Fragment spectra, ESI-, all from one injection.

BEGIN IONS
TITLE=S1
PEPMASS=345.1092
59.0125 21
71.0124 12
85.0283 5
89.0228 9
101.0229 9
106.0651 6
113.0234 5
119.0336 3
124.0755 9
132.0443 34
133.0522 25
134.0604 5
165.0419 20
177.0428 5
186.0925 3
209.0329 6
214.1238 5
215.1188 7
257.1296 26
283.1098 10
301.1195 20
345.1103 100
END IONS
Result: Losses from the precursor: CO2 to 301.1195. Fragments with one fitting formula: 165.0419 C6H5N4O2-, 133.0522 C6H5N4-. CE 27.5.

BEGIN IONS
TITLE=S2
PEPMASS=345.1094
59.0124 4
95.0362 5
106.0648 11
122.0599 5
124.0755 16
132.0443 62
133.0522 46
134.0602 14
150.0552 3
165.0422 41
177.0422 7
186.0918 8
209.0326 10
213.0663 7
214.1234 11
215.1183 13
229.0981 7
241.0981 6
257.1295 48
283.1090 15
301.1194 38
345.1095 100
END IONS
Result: Losses from the precursor: CO2 to 301.1194. Fragments with one fitting formula: 165.0422 C6H5N4O2-, 133.0522 C6H5N4-, 95.0362 C3H3N4-. CE 27.5.

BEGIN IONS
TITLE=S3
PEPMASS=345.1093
59.0125 5
89.0231 1
108.0442 3
120.0115 1
132.0440 4
133.0522 2
161.0469 2
162.0555 2
193.0371 3
199.0626 2
213.0661 2
214.0870 20 C13H12NO2-
240.1025 4
241.0618 7 C13H9N2O3-
242.0690 3
257.0931 100 C14H13N2O3-
258.0965 5
273.0775 3
273.1248 2
283.1090 19 C16H15N2O3-
301.1199 2
345.1088 7 C17H17N2O6- precursor
END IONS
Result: Ion formula probably C17H17N2O6-. Estimated probability 0.83. CE 27.5.

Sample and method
Species named by the depositors: Marchantia polymorpha
Mass spectrometer: Q Exactive
Title: Reference metabolome of Marchantia polymorpha, several tissues, redundant spectra removed
